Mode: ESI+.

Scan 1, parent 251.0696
251.0696 100 C8H15N2O5S+ precursor / 122.0271 94 C3H8NO2S+ / 84.0444 44 C4H6NO+ / 130.0499 40 C5H8NO3+ from *C(=O)CCC(N)C(=O)O
Assignment: [M+H]+ of C8H14N2O5S, probably gamma-Glutamylcysteine, NC(CCC(=O)NC(CS)C(=O)O)C(=O)O. Class: Carboxylic acids and derivatives.
Ranked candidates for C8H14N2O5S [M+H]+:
- 0.80 gamma-Glutamylcysteine, NC(CCC(=O)NC(CS)C(=O)O)C(=O)O
- 0.20 not listed

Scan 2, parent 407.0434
215.0162 100 C6H8NaO7+ / 308.0909 14 / 407.0434 13 C12H16NaO14+ precursor / 210.0608 12 / 216.0195 7 / 230.9901 4 / 129.0182 3
Assignment: [2M+Na]+ of C6H8O7, probably Citric acid, O=C(O)CC(O)(CC(=O)O)C(=O)O. Class: Carboxylic acids and derivatives. Another ion of the same compound would help confirm this.

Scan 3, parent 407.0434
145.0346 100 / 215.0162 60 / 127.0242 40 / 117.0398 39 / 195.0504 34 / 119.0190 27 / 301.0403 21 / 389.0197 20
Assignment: Ion formula C12H16NaO14+; adduct and structure open. Another ion of the same compound would help confirm this.
